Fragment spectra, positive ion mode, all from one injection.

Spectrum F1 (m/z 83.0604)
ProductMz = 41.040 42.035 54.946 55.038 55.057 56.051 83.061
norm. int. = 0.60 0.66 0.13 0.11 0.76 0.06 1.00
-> Tentative composition C4H7N2+. This spectrum alone may not be enough to confirm it. (p = 0.53).
Peak formulas, by exact mass: 83.061 precursor; 42.035 C2H4N+; 41.040 C3H5+

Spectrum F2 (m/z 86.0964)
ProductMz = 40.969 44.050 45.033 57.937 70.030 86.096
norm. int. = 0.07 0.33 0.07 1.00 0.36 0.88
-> Likely formula C5H11N ([M+H]+, ion C5H12N+).

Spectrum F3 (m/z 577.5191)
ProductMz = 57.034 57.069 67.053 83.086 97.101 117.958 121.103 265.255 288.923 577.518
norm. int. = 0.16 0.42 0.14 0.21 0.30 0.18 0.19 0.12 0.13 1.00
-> Fragments with one fitting formula: 97.101 C7H13+, 83.086 C6H11+, 57.069 C4H9+, 57.034 C3H5O+.

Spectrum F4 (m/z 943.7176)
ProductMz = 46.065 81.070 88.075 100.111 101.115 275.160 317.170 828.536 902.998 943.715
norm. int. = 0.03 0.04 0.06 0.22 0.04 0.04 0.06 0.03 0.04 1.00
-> Fragments with one fitting formula: 100.111 C6H14N+, 88.075 C4H10NO+, 81.070 C6H9+, 46.065 C2H8N+.

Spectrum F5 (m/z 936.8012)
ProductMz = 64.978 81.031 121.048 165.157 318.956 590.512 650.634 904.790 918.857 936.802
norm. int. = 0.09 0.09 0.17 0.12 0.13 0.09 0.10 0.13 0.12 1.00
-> Tentative composition C60H106NO6+.

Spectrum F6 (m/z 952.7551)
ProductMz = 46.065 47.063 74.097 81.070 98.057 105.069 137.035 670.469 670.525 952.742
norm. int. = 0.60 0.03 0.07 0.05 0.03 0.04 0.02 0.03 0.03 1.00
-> Fragments with one fitting formula: 105.069 C8H9+, 81.070 C6H9+, 74.097 C4H12N+, 46.065 C2H8N+.

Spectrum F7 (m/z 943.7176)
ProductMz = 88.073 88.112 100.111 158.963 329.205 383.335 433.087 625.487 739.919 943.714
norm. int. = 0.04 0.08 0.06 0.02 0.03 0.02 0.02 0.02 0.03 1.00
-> Fragments with one fitting formula: 100.111 C6H14N+, 88.112 C5H14N+.

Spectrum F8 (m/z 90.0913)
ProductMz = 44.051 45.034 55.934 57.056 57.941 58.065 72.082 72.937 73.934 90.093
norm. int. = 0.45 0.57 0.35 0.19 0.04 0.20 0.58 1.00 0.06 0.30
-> Likely formula C4H11NO ([M+H]+, ion C4H12NO+). (p = 0.97).
Peak formulas, by exact mass: 72.082 C4H10N+; 58.065 C3H8N+; 45.034 C2H5O+; 44.051 C2H6N+
Possible structures for C4H11NO [M+H]+ (probability): 2-(ethylamino)ethanol, CCNCCO, p=34%; Dimethylethanolamine, CN(C)CCO, p=19%; something else, p=47%

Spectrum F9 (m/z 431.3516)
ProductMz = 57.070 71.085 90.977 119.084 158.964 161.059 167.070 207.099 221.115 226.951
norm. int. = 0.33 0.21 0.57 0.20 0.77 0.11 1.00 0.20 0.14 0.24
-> Tentative composition C28H47O3+. This scan alone may not settle the call.

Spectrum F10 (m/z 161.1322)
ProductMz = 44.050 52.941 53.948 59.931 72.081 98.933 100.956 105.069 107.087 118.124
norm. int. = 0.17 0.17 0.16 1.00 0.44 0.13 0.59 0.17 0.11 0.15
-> Tentative composition C12H17+. This spectrum alone may not be enough to confirm it. Much of the strong signal is not assigned to this ion.

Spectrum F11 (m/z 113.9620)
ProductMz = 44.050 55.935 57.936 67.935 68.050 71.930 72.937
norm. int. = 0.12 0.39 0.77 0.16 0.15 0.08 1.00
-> Likely inorganic or metal-containing ion. (p = 0.80).

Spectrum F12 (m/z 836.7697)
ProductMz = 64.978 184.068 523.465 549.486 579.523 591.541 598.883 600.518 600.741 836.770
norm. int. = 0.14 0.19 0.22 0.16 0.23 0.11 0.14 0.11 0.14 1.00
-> Tentative composition C52H102NO6+.

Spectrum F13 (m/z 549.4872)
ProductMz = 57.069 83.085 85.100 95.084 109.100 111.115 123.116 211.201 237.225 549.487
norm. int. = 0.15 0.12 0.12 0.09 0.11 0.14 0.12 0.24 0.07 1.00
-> Tentative composition C35H65O4+. (p = 0.81).
Peak formulas, by exact mass: 549.487 precursor; 123.116 C9H15+; 111.115 C8H15+; 109.100 C8H13+; 95.084 C7H11+; 85.100 C6H13+; 83.085 C6H11+; 57.069 C4H9+

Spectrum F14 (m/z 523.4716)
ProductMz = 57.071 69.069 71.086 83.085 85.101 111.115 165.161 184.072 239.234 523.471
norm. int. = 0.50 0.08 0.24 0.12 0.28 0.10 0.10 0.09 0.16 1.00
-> Likely formula C33H64O5 ([M+H-H2O]+, ion C33H63O4+). Class: Glycerolipids. (p = 0.89).
Peak formulas, by exact mass: 523.471 precursor; 111.115 C8H15+; 85.101 C6H13+; 83.085 C6H11+; 71.086 C5H11+; 69.069 C5H9+; 57.071 C4H9+

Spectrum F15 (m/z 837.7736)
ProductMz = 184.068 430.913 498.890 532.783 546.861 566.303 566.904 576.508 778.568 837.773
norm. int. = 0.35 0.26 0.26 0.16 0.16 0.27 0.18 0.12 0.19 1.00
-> Tentative composition C52H102NO6+. The selected precursor is its M+1 isotope peak.

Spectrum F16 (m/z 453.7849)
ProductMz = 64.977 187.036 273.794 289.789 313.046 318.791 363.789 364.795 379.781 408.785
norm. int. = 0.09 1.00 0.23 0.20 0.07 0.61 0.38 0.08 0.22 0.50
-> Likely inorganic or metal-containing ion. (p = 0.80).

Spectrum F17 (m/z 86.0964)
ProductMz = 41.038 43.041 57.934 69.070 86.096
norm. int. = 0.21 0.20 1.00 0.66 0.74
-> Likely formula C5H11N ([M+H]+, ion C5H12N+). (p = 0.90).
Peak formulas, by exact mass: 86.096 precursor; 69.070 C5H9+; 41.038 C3H5+
Possible structures for C5H11N [M+H]+ (probability): 2-Methylpyrrolidine, CC1CCCN1, p=18%; Piperidine, C1CCNCC1, p=11%; something else, p=71%

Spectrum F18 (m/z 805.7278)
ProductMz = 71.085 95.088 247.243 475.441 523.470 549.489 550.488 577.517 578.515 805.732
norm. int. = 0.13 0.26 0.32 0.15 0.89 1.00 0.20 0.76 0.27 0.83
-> Tentative composition C51H97O6+.
Peak formulas, by exact mass: 805.732 precursor; 577.517 C37H69O4+; 549.489 C35H65O4+; 523.470 C33H63O4+; 247.243 C18H31+; 71.085 C5H11+

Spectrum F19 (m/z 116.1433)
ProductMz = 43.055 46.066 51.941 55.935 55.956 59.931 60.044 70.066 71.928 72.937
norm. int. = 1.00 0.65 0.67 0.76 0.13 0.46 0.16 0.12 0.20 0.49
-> Likely formula C7H17N ([M+H]+, ion C7H18N+). Much of the strong signal is not assigned to this ion.

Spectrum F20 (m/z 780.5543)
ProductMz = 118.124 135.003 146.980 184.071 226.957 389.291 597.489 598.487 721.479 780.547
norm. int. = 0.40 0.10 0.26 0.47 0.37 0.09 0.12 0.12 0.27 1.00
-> Tentative composition C44H79NO8P+.

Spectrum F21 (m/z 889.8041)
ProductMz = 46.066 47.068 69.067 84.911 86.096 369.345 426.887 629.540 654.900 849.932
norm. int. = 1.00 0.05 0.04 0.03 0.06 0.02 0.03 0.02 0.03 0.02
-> Fragments with one fitting formula: 86.096 C5H12N+, 46.066 C2H8N+.

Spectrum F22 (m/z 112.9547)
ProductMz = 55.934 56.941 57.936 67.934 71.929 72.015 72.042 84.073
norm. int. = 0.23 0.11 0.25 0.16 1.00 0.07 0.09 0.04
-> Likely inorganic or metal-containing ion. (p = 0.80).

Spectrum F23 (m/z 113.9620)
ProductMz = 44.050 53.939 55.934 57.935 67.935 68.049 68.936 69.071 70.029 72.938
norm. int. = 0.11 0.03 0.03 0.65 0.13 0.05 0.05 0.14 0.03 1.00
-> Likely inorganic or metal-containing ion. (p = 0.80).

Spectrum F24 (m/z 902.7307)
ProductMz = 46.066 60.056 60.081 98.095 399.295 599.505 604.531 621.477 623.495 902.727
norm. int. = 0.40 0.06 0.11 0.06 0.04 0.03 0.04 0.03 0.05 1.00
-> Fragments with one fitting formula: 98.095 C6H12N+, 60.081 C3H10N+, 46.066 C2H8N+.

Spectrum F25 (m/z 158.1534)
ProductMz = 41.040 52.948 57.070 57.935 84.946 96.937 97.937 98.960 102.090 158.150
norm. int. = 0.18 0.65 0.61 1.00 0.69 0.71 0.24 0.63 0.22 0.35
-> Tentative composition C9H20NO+. This spectrum alone may not be enough to confirm it. Much of the strong signal is not assigned to this ion.

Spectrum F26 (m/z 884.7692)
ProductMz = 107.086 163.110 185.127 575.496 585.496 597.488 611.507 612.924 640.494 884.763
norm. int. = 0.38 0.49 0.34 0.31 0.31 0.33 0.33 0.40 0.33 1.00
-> Ion formula C56H102NO6+; adduct and structure open.

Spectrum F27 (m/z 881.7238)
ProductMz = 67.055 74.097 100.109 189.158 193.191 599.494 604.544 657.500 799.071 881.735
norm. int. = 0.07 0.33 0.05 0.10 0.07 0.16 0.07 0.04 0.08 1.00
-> Fragments with one fitting formula: 74.097 C4H12N+, 67.055 C5H7+.

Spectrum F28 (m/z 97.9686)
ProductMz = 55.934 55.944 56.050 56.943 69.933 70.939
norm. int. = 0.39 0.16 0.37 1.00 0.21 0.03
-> Likely inorganic or metal-containing ion. (p = 0.80).

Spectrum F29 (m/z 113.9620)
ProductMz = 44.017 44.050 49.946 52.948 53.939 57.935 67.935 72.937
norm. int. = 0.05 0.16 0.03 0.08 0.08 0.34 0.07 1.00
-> Likely inorganic or metal-containing ion. (p = 0.80).

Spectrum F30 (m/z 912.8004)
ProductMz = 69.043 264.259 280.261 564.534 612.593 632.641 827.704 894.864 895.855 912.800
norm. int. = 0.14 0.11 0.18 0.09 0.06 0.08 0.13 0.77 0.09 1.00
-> Tentative composition C58H106NO6+.

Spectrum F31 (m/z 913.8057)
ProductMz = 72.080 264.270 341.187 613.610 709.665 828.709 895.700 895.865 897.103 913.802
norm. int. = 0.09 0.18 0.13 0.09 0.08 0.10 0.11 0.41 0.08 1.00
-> Tentative composition C58H106NO6+. The selected precursor is its M+1 isotope peak.

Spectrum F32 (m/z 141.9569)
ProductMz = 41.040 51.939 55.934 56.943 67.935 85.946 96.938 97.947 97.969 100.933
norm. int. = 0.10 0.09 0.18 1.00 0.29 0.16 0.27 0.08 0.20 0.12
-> Likely inorganic or metal-containing ion. (p = 0.80).

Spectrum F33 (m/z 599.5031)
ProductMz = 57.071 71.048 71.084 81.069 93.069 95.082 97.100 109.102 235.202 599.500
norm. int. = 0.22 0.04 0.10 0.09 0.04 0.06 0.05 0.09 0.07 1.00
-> Tentative composition C39H67O4+. (p = 0.68).
Peak formulas, by exact mass: 599.500 precursor; 109.102 C8H13+; 97.100 C7H13+; 93.069 C7H9+; 81.069 C6H9+; 71.084 C5H11+; 71.048 C4H7O+

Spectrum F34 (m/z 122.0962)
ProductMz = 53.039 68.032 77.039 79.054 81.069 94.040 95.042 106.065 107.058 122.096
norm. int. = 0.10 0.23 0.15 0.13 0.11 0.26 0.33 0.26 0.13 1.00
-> Ion formula C8H12N+; adduct and structure open.

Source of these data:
Source: Homo sapiens
Mass spectrometer: 6545 Q-TOF LC/MS
Title: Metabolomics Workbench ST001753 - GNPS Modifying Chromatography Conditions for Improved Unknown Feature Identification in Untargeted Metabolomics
